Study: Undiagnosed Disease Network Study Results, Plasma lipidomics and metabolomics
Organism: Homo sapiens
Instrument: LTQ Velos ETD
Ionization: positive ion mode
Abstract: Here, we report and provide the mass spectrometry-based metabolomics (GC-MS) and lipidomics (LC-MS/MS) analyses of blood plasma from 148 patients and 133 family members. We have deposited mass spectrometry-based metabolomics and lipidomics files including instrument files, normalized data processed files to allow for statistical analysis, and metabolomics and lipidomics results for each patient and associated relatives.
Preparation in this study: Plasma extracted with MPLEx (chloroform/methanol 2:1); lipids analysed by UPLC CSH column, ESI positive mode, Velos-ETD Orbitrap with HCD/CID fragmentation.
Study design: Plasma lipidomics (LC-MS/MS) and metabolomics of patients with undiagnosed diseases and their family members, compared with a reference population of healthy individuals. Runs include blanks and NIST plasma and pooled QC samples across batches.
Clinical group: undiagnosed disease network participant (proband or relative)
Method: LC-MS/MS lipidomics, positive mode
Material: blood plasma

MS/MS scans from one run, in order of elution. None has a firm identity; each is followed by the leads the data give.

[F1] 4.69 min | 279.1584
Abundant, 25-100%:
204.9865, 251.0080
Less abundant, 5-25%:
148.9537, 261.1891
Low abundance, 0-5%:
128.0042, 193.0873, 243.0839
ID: Ion formula probably C16H23O4+. Much of the strong signal is not assigned to this ion.

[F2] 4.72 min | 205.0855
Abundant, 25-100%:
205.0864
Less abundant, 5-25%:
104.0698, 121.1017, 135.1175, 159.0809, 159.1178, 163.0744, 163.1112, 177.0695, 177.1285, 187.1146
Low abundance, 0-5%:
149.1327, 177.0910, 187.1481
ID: Ion formula probably C12H13O3+.

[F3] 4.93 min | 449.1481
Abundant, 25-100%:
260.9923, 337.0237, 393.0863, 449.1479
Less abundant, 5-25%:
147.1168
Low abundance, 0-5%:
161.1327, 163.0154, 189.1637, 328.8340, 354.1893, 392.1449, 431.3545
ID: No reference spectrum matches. Ranked ion formulas (unconfirmed): C19H31O8P2+, score 0.45. Neutral losses: C4H8 to 393.0863. Fragments with one fitting formula: 147.1168 C11H15+.

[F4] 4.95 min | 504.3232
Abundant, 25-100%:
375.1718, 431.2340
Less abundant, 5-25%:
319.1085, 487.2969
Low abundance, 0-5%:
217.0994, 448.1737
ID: Ion formula probably C29H47NO4P+.
Peak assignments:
487.2969 C29H44O4P+ loss of NH3
431.2340 C25H36O4P+ loss of C4H11N
375.1718 C21H28O4P+
319.1085 C17H20O4P+
Candidates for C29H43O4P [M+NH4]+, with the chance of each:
0.47 CC(C)(C)c1cc2c(c(C(C)(C)C)c1)OP(=O)(O)Oc1c(cc(C(C)(C)C)cc1C(C)(C)C)C2
0.53 not listed

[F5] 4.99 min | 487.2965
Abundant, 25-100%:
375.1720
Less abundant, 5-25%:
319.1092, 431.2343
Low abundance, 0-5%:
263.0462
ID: Tentatively CC(C)(C)c1cc2c(c(C(C)(C)C)c1)OP(=O)(O)Oc1c(cc(C(C)(C)C)cc1C(C)(C)C)C2 (C29H43O4P, [M+H]+). Likely class: Organic phosphoric acids and derivatives.
Peak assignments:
431.2343 C25H36O4P+ loss of C4H8
375.1720 C21H28O4P+
319.1092 C17H20O4P+
Candidates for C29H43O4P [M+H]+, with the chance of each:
0.54 CC(C)(C)c1cc2c(c(C(C)(C)C)c1)OP(=O)(O)Oc1c(cc(C(C)(C)C)cc1C(C)(C)C)C2
0.04 CC(C)(C)c1ccc2c(C(C)(C)C)c1Cc1c(C(C)(C)C)ccc(c1C(C)(C)C)OP(=O)(O)O2
0.04 COP1(=O)Oc2c(cc(C(C)(C)C)cc2C(C)(C)C)-c2cc(C(C)(C)C)cc(C(C)(C)C)c2O1
0.04 CC(C)(C)c1cc2c(c(C(C)(C)C)c1)Cc1c(cc(C(C)(C)C)cc1C(C)(C)C)OP(=O)(O)O2
0.34 not listed

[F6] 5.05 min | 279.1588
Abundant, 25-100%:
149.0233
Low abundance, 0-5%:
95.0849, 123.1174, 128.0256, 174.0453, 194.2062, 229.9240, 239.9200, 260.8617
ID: Ion C16H23O4+, likely [M+H]+ of C16H22O4; structure open. Likely class: Benzene and substituted derivatives.
Peak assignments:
149.0233 C8H5O3+
Candidates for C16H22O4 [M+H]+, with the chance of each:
0.30 Dibutyl phthalate, CCCCOC(=O)c1ccccc1C(=O)OCCCC
0.08 Diisobutyl phthalate, CC(C)COC(=O)c1ccccc1C(=O)OCC(C)C
0.05 MEHP, CCCCC(CC)COC(=O)c1ccccc1C(=O)O
0.05 Octyl hydrogen phthalate, CCCCCCCCOC(=O)c1ccccc1C(=O)O
0.52 not listed

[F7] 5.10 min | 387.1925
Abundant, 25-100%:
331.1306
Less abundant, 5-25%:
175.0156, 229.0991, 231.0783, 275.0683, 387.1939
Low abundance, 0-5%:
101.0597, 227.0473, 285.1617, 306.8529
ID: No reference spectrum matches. Ranked ion formulas (unconfirmed): C19H32O6P+, score 0.52. If C19H32O6P+: main product ions: 331.1306 C15H24O6P+, 275.0683 C11H16O6P+, 231.0783 C10H16O4P+, 229.0991 C11H18O3P+, 175.0156 C6H8O4P+. Neutral losses: C4H8 to 331.1306.

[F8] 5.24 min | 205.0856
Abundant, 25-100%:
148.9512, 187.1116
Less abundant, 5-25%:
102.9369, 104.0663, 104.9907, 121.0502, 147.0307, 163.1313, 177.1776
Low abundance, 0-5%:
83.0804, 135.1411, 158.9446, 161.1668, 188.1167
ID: Ion formula probably C12H13O3+. A better scan would help confirm this. Much of the strong signal is not assigned to this ion.

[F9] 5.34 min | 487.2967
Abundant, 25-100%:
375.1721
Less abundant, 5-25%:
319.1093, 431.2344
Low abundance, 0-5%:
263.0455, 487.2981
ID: Tentatively CC(C)(C)c1cc2c(c(C(C)(C)C)c1)OP(=O)(O)Oc1c(cc(C(C)(C)C)cc1C(C)(C)C)C2 (C29H43O4P, [M+H]+).
Peak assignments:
487.2981 C29H44O4P+ precursor
431.2344 C25H36O4P+ loss of C4H8
375.1721 C21H28O4P+
319.1093 C17H20O4P+
Candidates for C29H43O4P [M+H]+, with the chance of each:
0.54 CC(C)(C)c1cc2c(c(C(C)(C)C)c1)OP(=O)(O)Oc1c(cc(C(C)(C)C)cc1C(C)(C)C)C2
0.04 CC(C)(C)c1ccc2c(C(C)(C)C)c1Cc1c(C(C)(C)C)ccc(c1C(C)(C)C)OP(=O)(O)O2
0.04 COP1(=O)Oc2c(cc(C(C)(C)C)cc2C(C)(C)C)-c2cc(C(C)(C)C)cc(C(C)(C)C)c2O1
0.04 CC(C)(C)c1cc2c(c(C(C)(C)C)c1)Cc1c(cc(C(C)(C)C)cc1C(C)(C)C)OP(=O)(O)O2
0.34 not listed

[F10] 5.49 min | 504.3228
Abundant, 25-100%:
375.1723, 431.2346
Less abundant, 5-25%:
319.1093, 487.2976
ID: Ion formula probably C29H47NO4P+.
Peak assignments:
487.2976 C29H44O4P+ loss of NH3
431.2346 C25H36O4P+ loss of C4H11N
375.1723 C21H28O4P+
319.1093 C17H20O4P+
Candidates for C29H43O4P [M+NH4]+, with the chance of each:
0.47 CC(C)(C)c1cc2c(c(C(C)(C)C)c1)OP(=O)(O)Oc1c(cc(C(C)(C)C)cc1C(C)(C)C)C2
0.53 not listed

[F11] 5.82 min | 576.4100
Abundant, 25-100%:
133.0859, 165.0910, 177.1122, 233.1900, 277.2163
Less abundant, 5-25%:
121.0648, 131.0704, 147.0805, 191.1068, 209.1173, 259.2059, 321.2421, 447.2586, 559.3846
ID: Tentatively Anapoe-X-114, CC(C)(C)CC(C)(C)c1ccc(OCCOCCOCCOCCOCCOCCOCCOCCO)cc1 (C30H54O9, [M+NH4]+). Likely class: Benzene and substituted derivatives.
Peak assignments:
559.3846 C30H55O9+ loss of NH3
447.2586 C22H39O9+
277.2163 C18H29O2+
259.2059 C18H27O+
233.1900 C16H25O+
209.1173 C12H17O3+
191.1068 C12H15O2+
177.1122 C8H17O4+
165.0910 C10H13O2+
147.0805 C10H11O+
133.0859 C6H13O3+
131.0704 C6H11O3+
121.0648 C8H9O+
Candidates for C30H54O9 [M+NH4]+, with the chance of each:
0.61 Anapoe-X-114, CC(C)(C)CC(C)(C)c1ccc(OCCOCCOCCOCCOCCOCCOCCOCCO)cc1
0.39 not listed

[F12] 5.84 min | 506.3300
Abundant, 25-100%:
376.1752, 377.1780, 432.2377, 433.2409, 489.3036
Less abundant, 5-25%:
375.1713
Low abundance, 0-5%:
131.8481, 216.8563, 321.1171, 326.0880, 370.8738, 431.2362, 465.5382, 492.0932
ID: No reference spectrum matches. No formula scored well. Neutral losses: NH3 to 489.3036.

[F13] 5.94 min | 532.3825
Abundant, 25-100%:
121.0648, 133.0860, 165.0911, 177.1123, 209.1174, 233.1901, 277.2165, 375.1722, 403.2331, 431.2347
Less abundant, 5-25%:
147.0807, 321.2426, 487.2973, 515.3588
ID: Likely CC(C)(C)CC(C)(C)c1ccc(OCCOCCOCCOCCOCCOCCOCCO)cc1 (C28H50O8, [M+NH4]+). Likely class: Benzene and substituted derivatives.
Peak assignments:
515.3588 C28H51O8+ loss of NH3
403.2331 C20H35O8+
277.2165 C18H29O2+
233.1901 C16H25O+
209.1174 C12H17O3+
165.0911 C10H13O2+
147.0807 C10H11O+
121.0648 C8H9O+
Candidates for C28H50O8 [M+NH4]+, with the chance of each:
0.72 CC(C)(C)CC(C)(C)c1ccc(OCCOCCOCCOCCOCCOCCOCCO)cc1
0.28 not listed

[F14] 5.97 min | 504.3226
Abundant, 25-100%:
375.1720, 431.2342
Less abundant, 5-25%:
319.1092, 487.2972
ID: Ion formula probably C29H47NO4P+.
Peak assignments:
487.2972 C29H44O4P+ loss of NH3
431.2342 C25H36O4P+ loss of C4H11N
375.1720 C21H28O4P+
319.1092 C17H20O4P+
Candidates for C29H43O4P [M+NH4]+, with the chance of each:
0.47 CC(C)(C)c1cc2c(c(C(C)(C)C)c1)OP(=O)(O)Oc1c(cc(C(C)(C)C)cc1C(C)(C)C)C2
0.53 not listed

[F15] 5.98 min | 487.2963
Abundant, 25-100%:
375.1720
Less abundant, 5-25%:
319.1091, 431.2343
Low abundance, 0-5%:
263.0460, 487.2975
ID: Tentatively CC(C)(C)c1cc2c(c(C(C)(C)C)c1)OP(=O)(O)Oc1c(cc(C(C)(C)C)cc1C(C)(C)C)C2 (C29H43O4P, [M+H]+). Likely class: Organic phosphoric acids and derivatives.
Peak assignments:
487.2975 C29H44O4P+ precursor
431.2343 C25H36O4P+ loss of C4H8
375.1720 C21H28O4P+
319.1091 C17H20O4P+
Candidates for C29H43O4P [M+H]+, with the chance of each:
0.54 CC(C)(C)c1cc2c(c(C(C)(C)C)c1)OP(=O)(O)Oc1c(cc(C(C)(C)C)cc1C(C)(C)C)C2
0.04 CC(C)(C)c1ccc2c(C(C)(C)C)c1Cc1c(C(C)(C)C)ccc(c1C(C)(C)C)OP(=O)(O)O2
0.04 COP1(=O)Oc2c(cc(C(C)(C)C)cc2C(C)(C)C)-c2cc(C(C)(C)C)cc(C(C)(C)C)c2O1
0.04 CC(C)(C)c1cc2c(c(C(C)(C)C)c1)Cc1c(cc(C(C)(C)C)cc1C(C)(C)C)OP(=O)(O)O2
0.34 not listed

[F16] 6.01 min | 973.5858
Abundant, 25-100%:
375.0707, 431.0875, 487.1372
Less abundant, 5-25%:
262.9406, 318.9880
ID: Ion formula probably C58H87O8P2+. A better scan would help confirm this.
Candidates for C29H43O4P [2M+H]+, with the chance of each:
0.30 CC(C)(C)c1cc2c(c(C(C)(C)C)c1)OP(=O)(O)Oc1c(cc(C(C)(C)C)cc1C(C)(C)C)C2
0.70 not listed

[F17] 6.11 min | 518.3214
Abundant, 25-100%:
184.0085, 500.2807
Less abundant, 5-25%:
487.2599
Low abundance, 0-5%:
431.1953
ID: The ion is C26H49NO7P+. A better scan would help confirm this. Much of the strong signal is not assigned to this ion.

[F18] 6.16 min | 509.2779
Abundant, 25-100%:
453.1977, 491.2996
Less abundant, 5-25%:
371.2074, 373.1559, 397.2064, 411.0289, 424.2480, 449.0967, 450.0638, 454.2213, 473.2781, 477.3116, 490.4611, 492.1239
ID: The ion is C29H43NaO4P+. Another ion of the same compound would help confirm this.

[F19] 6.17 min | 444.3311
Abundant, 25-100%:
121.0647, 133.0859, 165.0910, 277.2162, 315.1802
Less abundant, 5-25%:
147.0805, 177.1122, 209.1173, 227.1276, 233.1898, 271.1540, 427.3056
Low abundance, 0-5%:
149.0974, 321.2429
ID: Likely CC(C)(C)CC(C)(C)c1ccc(OCCOCCOCCOCCOCCO)cc1 (C24H42O6, [M+NH4]+). Likely class: Benzene and substituted derivatives.
Peak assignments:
427.3056 C24H43O6+ loss of NH3
315.1802 C16H27O6+
271.1540 C14H23O5+
233.1898 C16H25O+
227.1276 C12H19O4+
209.1173 C12H17O3+
165.0910 C10H13O2+
147.0805 C10H11O+
121.0647 C8H9O+
Candidates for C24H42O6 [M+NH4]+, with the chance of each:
0.71 CC(C)(C)CC(C)(C)c1ccc(OCCOCCOCCOCCOCCO)cc1
0.04 CCCCCC(C)(C)c1ccc(OCCOCCOCCOCCOCCO)cc1
0.25 not listed

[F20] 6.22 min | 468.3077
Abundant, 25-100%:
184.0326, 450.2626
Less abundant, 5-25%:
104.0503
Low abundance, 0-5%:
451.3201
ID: The ion is C22H47NO7P+. A better scan would help confirm this. Much of the strong signal is not assigned to this ion.

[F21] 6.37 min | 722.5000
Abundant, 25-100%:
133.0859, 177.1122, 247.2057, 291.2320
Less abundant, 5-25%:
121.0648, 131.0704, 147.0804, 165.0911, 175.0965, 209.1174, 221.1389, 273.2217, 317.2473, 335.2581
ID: [M+NH4]+ of C37H68O12; a weak lead is CCCCCCCCCc1ccc(OCCOCCOCCOCCOCCOCCOCCOCCOCCOCCOCCO)cc1 or something close to it.
Peak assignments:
335.2581 C21H35O3+
317.2473 C21H33O2+
291.2320 C19H31O2+
273.2217 C19H29O+
247.2057 C17H27O+
221.1389 C10H21O5+
209.1174 C12H17O3+
177.1122 C8H17O4+
175.0965 C8H15O4+
165.0911 C10H13O2+
147.0804 C10H11O+
133.0859 C6H13O3+
131.0704 C6H11O3+
121.0648 C8H9O+
Candidates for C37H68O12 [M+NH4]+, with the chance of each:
0.39 CCCCCCCCCc1ccc(OCCOCCOCCOCCOCCOCCOCCOCCOCCOCCOCCO)cc1
0.05 CCCCCCC(C)(C)c1ccc(OCCOCCOCCOCCOCCOCCOCCOCCOCCOCCOCCO)cc1
0.05 CCC(C)CCC(CC)c1ccc(OCCOCCOCCOCCOCCOCCOCCOCCOCCOCCOCCO)cc1
0.04 CCCCCC(C)(CC)c1ccc(OCCOCCOCCOCCOCCOCCOCCOCCOCCOCCOCCO)cc1
0.47 not listed

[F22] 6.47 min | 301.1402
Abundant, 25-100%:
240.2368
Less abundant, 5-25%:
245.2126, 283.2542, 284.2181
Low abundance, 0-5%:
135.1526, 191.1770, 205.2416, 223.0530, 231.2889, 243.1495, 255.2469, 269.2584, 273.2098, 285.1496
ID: The ion is C16H22NaO4+. Another ion of the same compound would help confirm this. Much of the strong signal is not assigned to this ion.

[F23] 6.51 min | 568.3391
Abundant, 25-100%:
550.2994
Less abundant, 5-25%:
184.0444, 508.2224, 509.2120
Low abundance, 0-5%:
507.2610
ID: The ion is C30H51NO7P+. A better scan would help confirm this. Much of the strong signal is not assigned to this ion.

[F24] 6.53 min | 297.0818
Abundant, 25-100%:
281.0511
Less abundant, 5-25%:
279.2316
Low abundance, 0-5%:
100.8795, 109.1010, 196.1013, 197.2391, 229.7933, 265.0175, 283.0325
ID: Reads as siloxane background ion.

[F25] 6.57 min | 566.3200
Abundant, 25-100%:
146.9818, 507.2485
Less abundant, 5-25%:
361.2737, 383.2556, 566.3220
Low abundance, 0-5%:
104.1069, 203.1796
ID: Probably LPC 20:4, C28H50NO7P, as [M+Na]+.
Peak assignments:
566.3220 C28H50NNaO7P+ precursor
507.2485 C25H41NaO7P+ loss of C3H9N
361.2737 C23H37O3+
146.9818 C2H5NaO4P+

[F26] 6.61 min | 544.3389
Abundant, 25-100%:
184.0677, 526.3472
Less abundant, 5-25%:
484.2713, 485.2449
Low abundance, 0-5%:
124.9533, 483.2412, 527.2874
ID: The ion is C28H51NO7P+. A better scan would help confirm this. Much of the strong signal is not assigned to this ion.

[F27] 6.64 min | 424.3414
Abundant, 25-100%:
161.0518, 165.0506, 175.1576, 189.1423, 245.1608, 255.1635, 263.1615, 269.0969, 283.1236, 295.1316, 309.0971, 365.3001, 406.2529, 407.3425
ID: Ion formula probably C25H46NO4+.

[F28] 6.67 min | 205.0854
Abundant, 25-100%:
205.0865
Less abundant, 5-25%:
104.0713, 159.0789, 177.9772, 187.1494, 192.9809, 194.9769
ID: Ion formula probably C12H13O3+. A better scan would help confirm this.

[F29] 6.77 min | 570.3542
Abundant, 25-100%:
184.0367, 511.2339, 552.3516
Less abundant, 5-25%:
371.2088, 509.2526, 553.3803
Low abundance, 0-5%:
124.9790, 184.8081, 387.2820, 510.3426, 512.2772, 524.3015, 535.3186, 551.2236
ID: The ion is C30H53NO7P+. A better scan would help confirm this.
